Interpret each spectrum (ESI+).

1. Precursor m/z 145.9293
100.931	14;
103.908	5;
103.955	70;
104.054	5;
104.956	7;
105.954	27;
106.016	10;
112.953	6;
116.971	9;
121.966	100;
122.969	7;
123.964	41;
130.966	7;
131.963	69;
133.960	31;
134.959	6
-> Likely inorganic or metal-containing ion. Estimated probability 0.80. tR 11.6 min.

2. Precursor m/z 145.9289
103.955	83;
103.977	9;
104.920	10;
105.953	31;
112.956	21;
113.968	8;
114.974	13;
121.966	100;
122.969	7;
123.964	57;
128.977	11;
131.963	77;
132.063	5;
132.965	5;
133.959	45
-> Likely inorganic or metal-containing ion. Estimated probability 0.80. tR 7.6 min.

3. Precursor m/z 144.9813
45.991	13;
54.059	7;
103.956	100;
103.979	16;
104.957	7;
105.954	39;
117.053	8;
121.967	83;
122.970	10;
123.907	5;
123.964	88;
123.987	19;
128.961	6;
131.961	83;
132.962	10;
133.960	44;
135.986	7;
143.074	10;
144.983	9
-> Likely inorganic or metal-containing ion. Estimated probability 0.80. tR 2.5 min.

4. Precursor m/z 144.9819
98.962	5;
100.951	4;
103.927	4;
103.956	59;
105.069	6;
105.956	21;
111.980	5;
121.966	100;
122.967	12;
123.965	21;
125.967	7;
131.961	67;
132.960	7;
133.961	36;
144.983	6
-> Likely inorganic or metal-containing ion. Estimated probability 0.80. tR 10.5 min.

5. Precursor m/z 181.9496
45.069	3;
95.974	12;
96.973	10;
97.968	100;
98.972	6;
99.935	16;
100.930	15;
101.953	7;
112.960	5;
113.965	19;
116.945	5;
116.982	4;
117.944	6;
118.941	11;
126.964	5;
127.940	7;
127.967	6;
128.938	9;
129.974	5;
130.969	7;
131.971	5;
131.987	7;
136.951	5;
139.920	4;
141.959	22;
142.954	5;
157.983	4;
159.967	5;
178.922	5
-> Likely inorganic or metal-containing ion. Estimated probability 0.80. tR 5.1 min.

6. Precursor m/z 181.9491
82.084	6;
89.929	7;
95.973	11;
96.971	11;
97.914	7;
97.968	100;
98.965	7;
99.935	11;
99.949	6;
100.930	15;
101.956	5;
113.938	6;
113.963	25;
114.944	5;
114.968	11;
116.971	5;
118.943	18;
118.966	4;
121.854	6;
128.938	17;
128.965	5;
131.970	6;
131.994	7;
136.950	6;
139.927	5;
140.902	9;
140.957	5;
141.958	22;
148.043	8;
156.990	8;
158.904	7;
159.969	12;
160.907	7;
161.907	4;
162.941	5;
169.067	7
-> Likely inorganic or metal-containing ion. Estimated probability 0.80. tR 13.1 min.

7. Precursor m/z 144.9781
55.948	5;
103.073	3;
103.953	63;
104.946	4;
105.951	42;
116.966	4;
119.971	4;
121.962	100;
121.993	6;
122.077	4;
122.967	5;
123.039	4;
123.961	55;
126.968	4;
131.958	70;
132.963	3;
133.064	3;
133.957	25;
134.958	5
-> Likely inorganic or metal-containing ion. Estimated probability 0.80. tR 2.7 min.

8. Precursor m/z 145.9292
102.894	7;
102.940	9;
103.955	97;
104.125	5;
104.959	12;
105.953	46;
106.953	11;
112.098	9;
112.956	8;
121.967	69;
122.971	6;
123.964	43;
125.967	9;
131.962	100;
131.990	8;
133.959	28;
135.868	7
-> Likely inorganic or metal-containing ion. Estimated probability 0.80. tR 3.6 min.

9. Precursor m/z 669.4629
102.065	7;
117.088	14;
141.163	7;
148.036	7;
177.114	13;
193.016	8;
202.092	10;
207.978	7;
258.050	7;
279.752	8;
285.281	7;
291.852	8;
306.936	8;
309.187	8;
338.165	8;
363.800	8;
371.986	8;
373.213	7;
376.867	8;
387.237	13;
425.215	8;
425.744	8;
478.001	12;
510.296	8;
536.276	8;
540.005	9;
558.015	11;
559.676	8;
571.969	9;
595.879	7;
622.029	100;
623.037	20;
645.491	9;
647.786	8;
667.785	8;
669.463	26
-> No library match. No formula scored well. tR 19.5 min.

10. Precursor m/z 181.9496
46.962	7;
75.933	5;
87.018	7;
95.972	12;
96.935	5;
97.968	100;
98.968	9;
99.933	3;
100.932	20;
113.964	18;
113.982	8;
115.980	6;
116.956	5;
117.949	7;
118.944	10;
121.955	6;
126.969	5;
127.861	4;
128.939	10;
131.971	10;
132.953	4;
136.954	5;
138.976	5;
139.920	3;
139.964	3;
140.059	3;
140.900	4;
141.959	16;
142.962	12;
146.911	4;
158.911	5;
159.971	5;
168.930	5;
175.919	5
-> Likely inorganic or metal-containing ion. Estimated probability 0.80. tR 9.1 min.

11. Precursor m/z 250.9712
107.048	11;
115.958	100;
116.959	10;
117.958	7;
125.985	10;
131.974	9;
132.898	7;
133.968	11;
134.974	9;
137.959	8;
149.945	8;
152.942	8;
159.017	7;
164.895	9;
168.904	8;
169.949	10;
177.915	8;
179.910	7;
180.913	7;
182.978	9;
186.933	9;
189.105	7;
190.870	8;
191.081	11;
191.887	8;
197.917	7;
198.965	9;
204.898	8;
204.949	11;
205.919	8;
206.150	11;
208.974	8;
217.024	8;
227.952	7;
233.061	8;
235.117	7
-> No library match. Candidate ion formulas, none certain: C3H9O9P2+ (33% of fragment height). tR 9.1 min.

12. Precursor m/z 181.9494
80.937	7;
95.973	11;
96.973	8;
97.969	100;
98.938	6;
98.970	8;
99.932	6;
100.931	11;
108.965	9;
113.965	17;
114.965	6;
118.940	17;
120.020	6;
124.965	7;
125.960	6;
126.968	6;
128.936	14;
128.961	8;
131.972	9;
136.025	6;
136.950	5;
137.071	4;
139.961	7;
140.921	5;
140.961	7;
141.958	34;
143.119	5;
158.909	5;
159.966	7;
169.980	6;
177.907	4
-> Likely inorganic or metal-containing ion. Estimated probability 0.80. tR 0.8 min.

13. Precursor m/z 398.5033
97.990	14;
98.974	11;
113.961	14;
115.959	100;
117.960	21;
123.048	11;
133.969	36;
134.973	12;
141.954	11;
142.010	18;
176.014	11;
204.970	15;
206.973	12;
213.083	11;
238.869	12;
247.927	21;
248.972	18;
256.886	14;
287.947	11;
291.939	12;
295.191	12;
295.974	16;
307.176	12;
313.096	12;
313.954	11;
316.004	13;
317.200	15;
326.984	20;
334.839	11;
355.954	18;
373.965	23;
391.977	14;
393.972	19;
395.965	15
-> Likely inorganic or metal-containing ion. A better scan would help confirm this. Estimated probability 0.75. tR 17.3 min.

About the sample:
Mass spectrometer: maXis
Method: aqueous extract, maXis
Run type: blank
Project: Human dataset
Tags: Human, Gastrointestinal tract
